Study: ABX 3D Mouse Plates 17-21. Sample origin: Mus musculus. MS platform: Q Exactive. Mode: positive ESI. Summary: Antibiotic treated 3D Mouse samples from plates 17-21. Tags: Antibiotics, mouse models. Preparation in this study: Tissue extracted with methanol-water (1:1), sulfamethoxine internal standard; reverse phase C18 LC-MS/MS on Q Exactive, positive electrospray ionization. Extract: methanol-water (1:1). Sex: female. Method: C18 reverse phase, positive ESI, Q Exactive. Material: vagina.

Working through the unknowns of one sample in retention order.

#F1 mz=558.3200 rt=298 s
strong (>30%): 104.1069 [C5H14NO+] 499.2429
medium (5-30%): 86.0964 [C5H12N+] 146.9824 375.2480
weak (<5%): 59.0496 [C3H7O+]
Interpretation: Tentative composition C28H49NO8P+. A better scan would help confirm this. Confidence 0.57.

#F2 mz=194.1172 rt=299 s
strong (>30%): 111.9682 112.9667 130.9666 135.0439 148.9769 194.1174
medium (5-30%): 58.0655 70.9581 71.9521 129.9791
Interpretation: Composition C11H16NO2+; not identified further. Much of the strong signal is not assigned to this ion.

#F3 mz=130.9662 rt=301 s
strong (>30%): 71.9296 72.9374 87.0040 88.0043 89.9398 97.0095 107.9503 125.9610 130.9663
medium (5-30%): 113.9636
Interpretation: Probably not a sample metabolite as such: iron adduct ion, FeC2H5NO2+. Confidence 0.97.

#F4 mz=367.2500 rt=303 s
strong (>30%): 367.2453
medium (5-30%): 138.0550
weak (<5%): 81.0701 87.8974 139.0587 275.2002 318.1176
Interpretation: Fragments with one fitting formula: 138.0550 C7H8NO2+, 81.0701 C6H9+. No confident formula. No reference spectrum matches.

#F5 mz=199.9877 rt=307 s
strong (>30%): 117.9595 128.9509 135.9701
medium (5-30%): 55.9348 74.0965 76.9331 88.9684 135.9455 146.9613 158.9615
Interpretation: Likely inorganic or metal-containing ion. Confidence 0.80.

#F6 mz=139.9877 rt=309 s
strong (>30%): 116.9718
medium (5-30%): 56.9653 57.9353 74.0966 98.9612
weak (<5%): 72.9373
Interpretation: Likely inorganic or metal-containing ion. Confidence 0.80.

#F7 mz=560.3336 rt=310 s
strong (>30%): 104.1069 [C5H14NO+] 184.0733 [C5H15NO4P+]
medium (5-30%): 86.0965 [C5H12N+] 124.9998 [C2H6O4P+] 542.3251 [C28H49NO7P+ loss of H2O]
Interpretation: C28H51NO8P+; most likely C28H50NO8P as [M+H]+. No structure assigned. Likely class: Glycerophospholipids. Confidence 0.98.

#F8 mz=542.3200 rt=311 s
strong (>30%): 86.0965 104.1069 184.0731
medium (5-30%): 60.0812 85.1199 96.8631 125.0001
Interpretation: Fragments with one fitting formula: 104.1069 C5H14NO+, 86.0965 C5H12N+, 60.0812 C3H10N+. Commonly read as 104.1069 (choline), though other structures fit. Ranked ion formulas (unconfirmed): C26H50NNaO7P+ 0.14. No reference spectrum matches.

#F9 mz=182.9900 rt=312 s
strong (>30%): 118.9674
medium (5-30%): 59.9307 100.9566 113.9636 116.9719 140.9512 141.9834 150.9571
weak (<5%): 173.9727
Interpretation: Likely inorganic or metal-containing ion. Confidence 0.80.

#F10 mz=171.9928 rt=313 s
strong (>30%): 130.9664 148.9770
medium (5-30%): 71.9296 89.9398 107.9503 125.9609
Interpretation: Likely inorganic or metal-containing ion. Confidence 0.80.

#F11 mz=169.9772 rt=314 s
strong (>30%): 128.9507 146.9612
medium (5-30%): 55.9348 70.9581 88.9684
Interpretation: Likely inorganic or metal-containing ion. Confidence 0.80.

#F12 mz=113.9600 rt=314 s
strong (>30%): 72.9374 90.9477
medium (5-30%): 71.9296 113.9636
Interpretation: Likely inorganic or metal-containing ion. Confidence 0.80.

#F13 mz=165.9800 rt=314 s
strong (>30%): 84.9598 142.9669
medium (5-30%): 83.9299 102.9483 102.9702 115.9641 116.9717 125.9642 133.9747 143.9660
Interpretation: Likely inorganic or metal-containing ion. Confidence 0.80.

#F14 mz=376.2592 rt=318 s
strong (>30%): 376.2593 [C21H34N3O3+ precursor]
medium (5-30%): 57.0704 [C4H9+ from *C(C)(C)C] 209.1285 [C11H17N2O2+ loss of C10H17NO] 292.2023 [C16H26N3O2+ from *Nc1cc(NC(=O)C(C)(C)C)cc(NC(=O)C(C)(C)C)c1] 293.1848 [C16H25N2O3+ loss of C5H9N] 302.1855 [C17H24N3O2+ loss of C4H10O]
weak (<5%): 218.1291 [C12H16N3O+ loss of C9H18O2] 275.1749 [C16H23N2O2+ from *c1cc(NC(=O)C(C)(C)C)cc(NC(=O)C(C)(C)C)c1] 303.1878 358.2496 [C21H32N3O2+ loss of H2O]
Interpretation: [M+H]+ of C21H33N3O3, probably CC(C)(C)C(=O)Nc1cc(NC(=O)C(C)(C)C)cc(NC(=O)C(C)(C)C)c1. Likely class: Benzene and substituted derivatives. Confidence 0.76.
Structure candidates for C21H33N3O3 [M+H]+, most likely first: CC(C)(C)C(=O)Nc1cc(NC(=O)C(C)(C)C)cc(NC(=O)C(C)(C)C)c1 0.76; none of these 0.24

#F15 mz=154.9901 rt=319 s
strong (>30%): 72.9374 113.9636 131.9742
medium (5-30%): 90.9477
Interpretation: Likely inorganic or metal-containing ion. Confidence 0.80.

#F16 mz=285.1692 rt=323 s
strong (>30%): 81.0336 [C5H5O+] 81.0700 [C6H9+] 83.0856 [C6H11+] 85.0284 [C4H5O2+] 95.0491 [C6H7O+ loss of C9H18O4] 119.0856 [C9H11+ loss of C6H14O5] 147.1166 [C11H15+ loss of C4H10O5] 193.1226 [C12H17O2+ loss of C3H8O3] 211.1328 [C12H19O3+ loss of C3H6O2] 285.1682 [C15H25O5+ precursor]
Interpretation: C15H25O5+; most likely C15H24O5 as [M+H]+. No structure assigned. Likely class: Fatty Acyls. Confidence 0.72.
Structure candidates for C15H24O5 [M+H]+, most likely first: O=C(CCCCCCCc1ccco1)OCC(O)CO (in silico) 0.11; CCC=CCC1C(=O)CCC1CC(=O)OCC(O)CO 0.10; none of these 0.79

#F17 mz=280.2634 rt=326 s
strong (>30%): 280.2630 [C18H34NO+ precursor]
medium (5-30%): 56.0501 [C3H6N+] 67.0548 [C5H7+] 81.0699 [C6H9+ loss of C12H25NO] 83.0860 [C6H11+ loss of C12H23NO] 95.0855 [C7H11+ loss of C11H23NO] 192.9106 210.9227 250.2534 [C17H32N+ loss of CH2O] 262.2539
Interpretation: Composition C18H34NO+; not identified further. Confidence 0.98.

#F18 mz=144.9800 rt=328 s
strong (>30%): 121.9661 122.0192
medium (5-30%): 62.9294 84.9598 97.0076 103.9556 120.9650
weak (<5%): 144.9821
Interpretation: Likely inorganic or metal-containing ion. Confidence 0.80.

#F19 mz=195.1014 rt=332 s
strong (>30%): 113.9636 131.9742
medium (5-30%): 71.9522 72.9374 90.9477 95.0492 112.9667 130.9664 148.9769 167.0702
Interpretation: C11H15O3+; most likely C11H14O3 as [M+H]+. No structure assigned. Much of the strong signal is not assigned to this ion.

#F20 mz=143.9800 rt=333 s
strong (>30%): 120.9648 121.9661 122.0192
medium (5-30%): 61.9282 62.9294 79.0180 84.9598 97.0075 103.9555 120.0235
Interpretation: Likely inorganic or metal-containing ion. Confidence 0.80.

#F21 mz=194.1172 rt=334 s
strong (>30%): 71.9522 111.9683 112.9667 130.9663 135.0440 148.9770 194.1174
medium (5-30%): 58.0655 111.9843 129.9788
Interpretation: Composition C11H16NO2+; not identified further. Much of the strong signal is not assigned to this ion.

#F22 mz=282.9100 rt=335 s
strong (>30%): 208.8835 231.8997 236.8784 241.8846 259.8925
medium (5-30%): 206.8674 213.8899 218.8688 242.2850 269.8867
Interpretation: Likely inorganic or metal-containing ion. Confidence 0.80.

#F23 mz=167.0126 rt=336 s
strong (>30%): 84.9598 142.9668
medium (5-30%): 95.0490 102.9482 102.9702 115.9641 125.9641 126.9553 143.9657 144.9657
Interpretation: Likely inorganic or metal-containing ion. Confidence 0.80.

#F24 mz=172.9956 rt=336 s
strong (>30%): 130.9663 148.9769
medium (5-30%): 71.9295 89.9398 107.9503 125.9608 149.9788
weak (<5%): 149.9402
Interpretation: Likely inorganic or metal-containing ion. Confidence 0.80.

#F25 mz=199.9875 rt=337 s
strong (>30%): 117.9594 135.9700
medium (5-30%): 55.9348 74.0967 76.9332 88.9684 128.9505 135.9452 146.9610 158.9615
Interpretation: Likely inorganic or metal-containing ion. Confidence 0.80.

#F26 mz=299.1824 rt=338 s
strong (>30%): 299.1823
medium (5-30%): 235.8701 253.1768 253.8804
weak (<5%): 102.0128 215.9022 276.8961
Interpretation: Likely inorganic or metal-containing ion. A better scan would help confirm this. Confidence 0.78.

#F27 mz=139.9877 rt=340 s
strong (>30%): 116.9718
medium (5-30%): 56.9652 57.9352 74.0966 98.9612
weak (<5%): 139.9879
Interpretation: Likely inorganic or metal-containing ion. Confidence 0.80.

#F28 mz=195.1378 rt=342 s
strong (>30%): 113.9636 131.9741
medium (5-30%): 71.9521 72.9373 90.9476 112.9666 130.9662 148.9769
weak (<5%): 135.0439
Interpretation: C12H19O2+; most likely C12H18O2 as [M+H]+. No structure assigned. Much of the strong signal is not assigned to this ion.

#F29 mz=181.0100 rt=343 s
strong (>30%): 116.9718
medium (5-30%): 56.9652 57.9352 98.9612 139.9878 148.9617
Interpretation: Likely inorganic or metal-containing ion. Confidence 0.80.

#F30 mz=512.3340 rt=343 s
strong (>30%): 104.1070 [C5H14NO+] 184.0732 [C5H15NO4P+]
medium (5-30%): 60.0810 [C3H10N+] 86.0964 [C5H12N+] 124.9996 [C2H6O4P+] 416.1274 512.3377 [C24H51NO8P+ precursor]
weak (<5%): 424.2135
Interpretation: Tentatively the lipid LPC 16:0;O (C24H50NO8P, [M+H]+). Confidence 0.99.
